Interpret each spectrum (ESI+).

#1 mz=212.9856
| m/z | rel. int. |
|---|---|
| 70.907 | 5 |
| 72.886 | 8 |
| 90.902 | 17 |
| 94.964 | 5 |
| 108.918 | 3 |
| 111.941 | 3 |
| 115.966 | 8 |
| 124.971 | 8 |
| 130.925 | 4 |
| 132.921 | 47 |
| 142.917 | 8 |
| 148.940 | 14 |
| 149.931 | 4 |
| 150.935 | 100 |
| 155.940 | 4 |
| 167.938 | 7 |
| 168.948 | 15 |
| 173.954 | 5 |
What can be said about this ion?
Reads as inorganic or metal-containing ion. RT 2.0 min.

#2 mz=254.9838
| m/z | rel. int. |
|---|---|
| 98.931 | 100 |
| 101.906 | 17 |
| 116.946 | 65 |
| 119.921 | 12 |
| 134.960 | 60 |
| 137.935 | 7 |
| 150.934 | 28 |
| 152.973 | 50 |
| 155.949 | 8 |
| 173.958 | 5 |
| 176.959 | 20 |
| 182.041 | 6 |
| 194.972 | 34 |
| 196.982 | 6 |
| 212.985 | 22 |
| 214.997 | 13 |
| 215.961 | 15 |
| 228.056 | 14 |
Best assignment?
Reads as inorganic or metal-containing ion. RT 3.6 min.

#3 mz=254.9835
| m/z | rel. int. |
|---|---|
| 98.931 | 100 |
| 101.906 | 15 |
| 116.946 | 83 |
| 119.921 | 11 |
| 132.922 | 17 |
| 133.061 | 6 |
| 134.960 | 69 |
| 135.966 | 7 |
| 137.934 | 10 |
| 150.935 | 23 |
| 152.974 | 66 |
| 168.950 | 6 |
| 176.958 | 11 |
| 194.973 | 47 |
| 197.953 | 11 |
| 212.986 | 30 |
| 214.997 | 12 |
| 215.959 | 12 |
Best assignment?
Reads as inorganic or metal-containing ion. RT 3.5 min.

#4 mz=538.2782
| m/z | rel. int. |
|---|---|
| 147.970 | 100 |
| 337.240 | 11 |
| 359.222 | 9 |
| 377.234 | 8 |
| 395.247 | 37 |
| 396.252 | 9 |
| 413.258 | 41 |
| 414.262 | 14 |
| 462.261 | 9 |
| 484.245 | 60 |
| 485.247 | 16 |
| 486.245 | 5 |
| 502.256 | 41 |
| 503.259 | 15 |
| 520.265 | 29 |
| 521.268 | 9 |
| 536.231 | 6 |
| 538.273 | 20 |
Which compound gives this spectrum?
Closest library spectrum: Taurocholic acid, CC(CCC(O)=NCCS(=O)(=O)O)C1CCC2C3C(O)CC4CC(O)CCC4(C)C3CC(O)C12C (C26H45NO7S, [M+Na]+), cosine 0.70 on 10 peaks; too weak to name it. Losses from the precursor: H2O to 520.265, 2 H2O to 502.256, 3 H2O to 484.245. RT 3.7 min.

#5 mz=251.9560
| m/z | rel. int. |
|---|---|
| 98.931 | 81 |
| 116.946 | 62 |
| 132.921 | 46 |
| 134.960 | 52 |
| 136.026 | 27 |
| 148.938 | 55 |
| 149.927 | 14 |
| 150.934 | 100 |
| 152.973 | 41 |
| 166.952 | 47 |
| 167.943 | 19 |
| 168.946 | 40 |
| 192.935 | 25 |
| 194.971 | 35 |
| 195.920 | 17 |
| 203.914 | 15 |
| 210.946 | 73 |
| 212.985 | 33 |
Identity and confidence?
Reads as inorganic or metal-containing ion. RT 1.9 min.

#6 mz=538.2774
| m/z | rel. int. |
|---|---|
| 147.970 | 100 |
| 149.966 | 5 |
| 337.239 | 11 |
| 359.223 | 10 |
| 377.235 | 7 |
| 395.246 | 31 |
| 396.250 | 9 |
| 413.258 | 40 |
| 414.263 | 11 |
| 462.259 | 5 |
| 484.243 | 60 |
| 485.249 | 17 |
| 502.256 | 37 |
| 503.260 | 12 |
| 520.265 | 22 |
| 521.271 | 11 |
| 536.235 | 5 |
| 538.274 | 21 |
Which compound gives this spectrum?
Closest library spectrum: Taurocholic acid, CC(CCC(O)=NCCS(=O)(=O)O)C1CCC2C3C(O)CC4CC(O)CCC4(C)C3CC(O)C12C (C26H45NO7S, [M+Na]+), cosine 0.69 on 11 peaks; too weak to name it. Losses from the precursor: H2O to 520.265, 2 H2O to 502.256, 3 H2O to 484.243. RT 3.8 min.

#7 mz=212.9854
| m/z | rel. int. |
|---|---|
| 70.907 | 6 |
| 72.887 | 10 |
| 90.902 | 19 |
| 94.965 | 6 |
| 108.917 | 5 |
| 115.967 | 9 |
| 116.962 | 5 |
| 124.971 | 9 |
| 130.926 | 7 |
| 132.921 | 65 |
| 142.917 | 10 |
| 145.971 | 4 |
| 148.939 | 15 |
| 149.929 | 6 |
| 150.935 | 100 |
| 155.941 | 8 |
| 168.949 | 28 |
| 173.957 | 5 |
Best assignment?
Reads as inorganic or metal-containing ion. RT 2.0 min.

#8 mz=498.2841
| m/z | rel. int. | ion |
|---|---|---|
| 125.984 | 38 |  |
| 159.085 | 31 |  |
| 173.102 | 15 |  |
| 185.104 | 15 |  |
| 199.121 | 22 |  |
| 208.038 | 45 |  |
| 209.106 | 28 |  |
| 213.137 | 12 |  |
| 225.139 | 13 |  |
| 227.119 | 41 |  |
| 227.156 | 15 |  |
| 229.135 | 14 |  |
| 241.173 | 13 |  |
| 319.226 | 48 | C20H31O3+ |
| 337.240 | 71 | C20H33O4+ |
| 338.246 | 22 |  |
| 462.262 | 100 | C22H41NO7P+ loss of 2 H2O |
| 463.263 | 34 |  |
Identity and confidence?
Tentatively the lipid LPS 16:0 (C22H44NO9P, [M+H]+). This spectrum alone may not be enough to confirm it. RT 3.8 min.

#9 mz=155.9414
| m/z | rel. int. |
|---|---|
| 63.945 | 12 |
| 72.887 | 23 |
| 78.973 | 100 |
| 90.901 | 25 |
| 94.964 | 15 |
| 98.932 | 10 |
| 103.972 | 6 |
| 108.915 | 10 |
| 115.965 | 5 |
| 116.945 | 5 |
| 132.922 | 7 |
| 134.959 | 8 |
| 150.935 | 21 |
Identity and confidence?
Reads as inorganic or metal-containing ion. RT 1.9 min.

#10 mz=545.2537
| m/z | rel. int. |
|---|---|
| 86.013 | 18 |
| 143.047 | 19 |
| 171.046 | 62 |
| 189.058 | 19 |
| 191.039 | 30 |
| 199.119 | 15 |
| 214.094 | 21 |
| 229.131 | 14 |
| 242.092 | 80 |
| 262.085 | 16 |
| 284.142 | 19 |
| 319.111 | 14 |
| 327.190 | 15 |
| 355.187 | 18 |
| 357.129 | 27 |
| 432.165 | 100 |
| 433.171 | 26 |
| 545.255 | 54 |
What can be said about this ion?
No annotation. RT 2.1 min.

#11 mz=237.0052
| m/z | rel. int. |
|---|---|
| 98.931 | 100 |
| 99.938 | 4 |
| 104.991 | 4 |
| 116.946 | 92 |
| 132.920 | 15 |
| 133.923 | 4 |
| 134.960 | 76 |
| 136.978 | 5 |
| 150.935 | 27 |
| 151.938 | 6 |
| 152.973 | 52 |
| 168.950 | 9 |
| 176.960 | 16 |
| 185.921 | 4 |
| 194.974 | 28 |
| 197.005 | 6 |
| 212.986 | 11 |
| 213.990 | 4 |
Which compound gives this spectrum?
Reads as inorganic or metal-containing ion. RT 1.9 min.

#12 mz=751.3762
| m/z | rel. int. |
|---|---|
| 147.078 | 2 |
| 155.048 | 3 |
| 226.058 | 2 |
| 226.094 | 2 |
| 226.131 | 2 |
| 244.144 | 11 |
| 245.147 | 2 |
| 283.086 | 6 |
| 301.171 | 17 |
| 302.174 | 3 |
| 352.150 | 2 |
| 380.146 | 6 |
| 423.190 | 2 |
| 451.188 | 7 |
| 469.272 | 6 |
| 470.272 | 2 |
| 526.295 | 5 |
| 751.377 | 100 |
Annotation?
Candidate ion formulas, none certain: C48H51N2O6+, score 0.10. RT 2.2 min.

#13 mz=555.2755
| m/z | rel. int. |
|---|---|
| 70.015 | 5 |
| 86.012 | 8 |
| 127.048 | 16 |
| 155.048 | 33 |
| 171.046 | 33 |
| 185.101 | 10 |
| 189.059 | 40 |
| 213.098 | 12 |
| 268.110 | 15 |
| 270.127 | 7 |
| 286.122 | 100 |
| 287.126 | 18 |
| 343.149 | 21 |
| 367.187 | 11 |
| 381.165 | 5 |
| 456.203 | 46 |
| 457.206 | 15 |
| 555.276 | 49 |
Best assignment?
Candidate ion formulas, none certain: C27H43N2O8S+, score 0.22. RT 2.1 min.

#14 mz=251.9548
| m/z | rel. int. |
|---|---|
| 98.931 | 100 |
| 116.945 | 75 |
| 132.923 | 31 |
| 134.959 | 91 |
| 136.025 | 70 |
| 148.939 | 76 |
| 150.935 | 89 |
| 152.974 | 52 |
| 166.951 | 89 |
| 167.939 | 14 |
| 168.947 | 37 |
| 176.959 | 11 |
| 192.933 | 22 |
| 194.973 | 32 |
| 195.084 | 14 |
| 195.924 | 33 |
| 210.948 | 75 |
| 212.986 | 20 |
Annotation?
Reads as inorganic or metal-containing ion. RT 1.8 min.

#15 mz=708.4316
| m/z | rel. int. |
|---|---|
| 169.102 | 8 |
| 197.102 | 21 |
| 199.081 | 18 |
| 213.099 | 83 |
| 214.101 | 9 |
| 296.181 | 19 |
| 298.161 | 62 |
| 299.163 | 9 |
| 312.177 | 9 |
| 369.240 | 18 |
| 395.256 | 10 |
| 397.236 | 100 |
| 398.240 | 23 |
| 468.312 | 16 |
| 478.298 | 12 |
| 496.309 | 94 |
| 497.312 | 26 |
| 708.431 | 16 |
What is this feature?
Candidate ion formulas, none certain: C38H62NO11+, score 0.15. By mass alone: 169.102 C13H13+. RT 3.1 min.

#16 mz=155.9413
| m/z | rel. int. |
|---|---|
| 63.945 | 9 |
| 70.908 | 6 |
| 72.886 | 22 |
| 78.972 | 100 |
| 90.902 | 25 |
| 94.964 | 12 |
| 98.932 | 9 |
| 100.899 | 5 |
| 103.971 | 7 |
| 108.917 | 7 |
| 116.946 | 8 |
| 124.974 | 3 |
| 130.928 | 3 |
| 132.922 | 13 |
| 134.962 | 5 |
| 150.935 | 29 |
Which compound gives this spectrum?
Reads as inorganic or metal-containing ion. RT 1.9 min.

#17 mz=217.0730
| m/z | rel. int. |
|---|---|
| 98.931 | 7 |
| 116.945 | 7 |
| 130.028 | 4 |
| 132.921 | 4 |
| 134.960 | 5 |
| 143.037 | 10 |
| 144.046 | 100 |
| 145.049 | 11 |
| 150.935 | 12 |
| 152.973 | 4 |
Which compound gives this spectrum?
Candidate ion formulas, none certain: C10H9N4O2+, score 0.22. RT 2.2 min.

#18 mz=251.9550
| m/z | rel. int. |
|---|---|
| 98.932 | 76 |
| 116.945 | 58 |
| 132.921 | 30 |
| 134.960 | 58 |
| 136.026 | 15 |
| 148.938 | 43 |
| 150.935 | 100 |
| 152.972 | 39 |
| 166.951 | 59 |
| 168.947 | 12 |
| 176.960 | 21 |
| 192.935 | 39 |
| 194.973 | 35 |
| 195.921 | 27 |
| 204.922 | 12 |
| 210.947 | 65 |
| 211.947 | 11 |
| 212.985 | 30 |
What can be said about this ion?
Reads as inorganic or metal-containing ion. RT 2.0 min.

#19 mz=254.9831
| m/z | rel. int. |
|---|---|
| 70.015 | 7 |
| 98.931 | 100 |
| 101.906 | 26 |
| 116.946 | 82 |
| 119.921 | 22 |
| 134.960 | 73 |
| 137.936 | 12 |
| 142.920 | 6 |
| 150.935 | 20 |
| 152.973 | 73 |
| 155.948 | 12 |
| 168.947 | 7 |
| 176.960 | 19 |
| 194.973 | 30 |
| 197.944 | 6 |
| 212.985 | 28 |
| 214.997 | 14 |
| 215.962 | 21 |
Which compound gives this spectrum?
Reads as inorganic or metal-containing ion. RT 3.6 min.

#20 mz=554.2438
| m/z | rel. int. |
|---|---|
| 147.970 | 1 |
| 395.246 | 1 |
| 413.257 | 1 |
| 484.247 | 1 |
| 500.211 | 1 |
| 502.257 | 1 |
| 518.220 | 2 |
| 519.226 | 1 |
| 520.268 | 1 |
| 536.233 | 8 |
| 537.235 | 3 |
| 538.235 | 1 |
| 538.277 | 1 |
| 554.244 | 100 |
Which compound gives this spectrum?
Candidate ion formulas, none certain: C27H40NO9S+, score 0.49. Losses from the precursor: H2O to 536.233, 2 H2O to 518.220, 3 H2O to 500.211. RT 3.7 min.

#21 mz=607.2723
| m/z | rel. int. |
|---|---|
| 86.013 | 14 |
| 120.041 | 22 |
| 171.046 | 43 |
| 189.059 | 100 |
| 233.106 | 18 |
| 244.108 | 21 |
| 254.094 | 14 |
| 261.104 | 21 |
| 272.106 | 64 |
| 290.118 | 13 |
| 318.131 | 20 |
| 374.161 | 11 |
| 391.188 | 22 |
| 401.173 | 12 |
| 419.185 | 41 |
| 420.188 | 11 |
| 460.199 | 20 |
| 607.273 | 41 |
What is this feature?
Candidate ion formulas, none certain: C30H43N2O9S+, score 0.10. RT 2.5 min.

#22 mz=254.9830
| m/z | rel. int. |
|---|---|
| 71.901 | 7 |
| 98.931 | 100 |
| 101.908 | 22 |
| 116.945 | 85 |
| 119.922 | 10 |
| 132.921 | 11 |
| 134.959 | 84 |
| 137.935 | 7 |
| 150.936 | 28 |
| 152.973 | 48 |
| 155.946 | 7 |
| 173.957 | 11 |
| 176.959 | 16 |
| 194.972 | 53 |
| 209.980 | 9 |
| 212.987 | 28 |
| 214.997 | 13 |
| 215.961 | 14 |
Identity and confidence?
Reads as inorganic or metal-containing ion. RT 3.4 min.

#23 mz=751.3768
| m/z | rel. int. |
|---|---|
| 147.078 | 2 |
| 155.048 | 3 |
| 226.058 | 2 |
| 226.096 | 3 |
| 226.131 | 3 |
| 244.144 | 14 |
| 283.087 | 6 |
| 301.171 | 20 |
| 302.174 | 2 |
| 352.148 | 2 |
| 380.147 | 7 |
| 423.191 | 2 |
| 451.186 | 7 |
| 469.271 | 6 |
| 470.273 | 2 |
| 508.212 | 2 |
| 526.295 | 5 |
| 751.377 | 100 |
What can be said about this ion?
Candidate ion formulas, none certain: C48H51N2O6+, score 0.53. Top candidate: [M+H]+ of C48H50N2O6. If C48H51N2O6+: assigned ions: 526.295 C34H40NO4+, 508.212 C32H30NO5+, 423.191 C24H27N2O5+, 380.147 C22H22NO5+, 301.171 C21H21N2+, 283.087 C19H11N2O+, 155.048 C11H7O+, 147.078 C5H11N2O3+. RT 2.2 min.

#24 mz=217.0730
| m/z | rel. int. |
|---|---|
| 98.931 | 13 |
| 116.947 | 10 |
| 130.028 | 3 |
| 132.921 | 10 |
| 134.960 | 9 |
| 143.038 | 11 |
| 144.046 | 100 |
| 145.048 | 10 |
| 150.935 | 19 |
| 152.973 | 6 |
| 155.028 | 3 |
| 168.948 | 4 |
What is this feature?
Candidate ion formulas, none certain: C10H9N4O2+, score 0.14. RT 2.1 min.

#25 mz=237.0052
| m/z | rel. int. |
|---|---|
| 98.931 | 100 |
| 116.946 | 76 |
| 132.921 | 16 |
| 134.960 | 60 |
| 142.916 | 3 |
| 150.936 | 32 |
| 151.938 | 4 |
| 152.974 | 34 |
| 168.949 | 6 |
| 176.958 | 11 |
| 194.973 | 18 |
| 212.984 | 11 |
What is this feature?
Reads as inorganic or metal-containing ion. RT 1.8 min.

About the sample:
Sample origin: Xenorhabdus hominickii
MS platform: impact HD
Preparation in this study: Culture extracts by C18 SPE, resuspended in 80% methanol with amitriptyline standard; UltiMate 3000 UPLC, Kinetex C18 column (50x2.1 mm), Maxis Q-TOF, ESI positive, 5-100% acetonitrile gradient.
Medium: DSMZ medium 514
Setting: growth temperature 30 C
Extract: methanol
Strain: DSM 17903
Project: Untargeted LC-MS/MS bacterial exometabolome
Keywords: Natural products
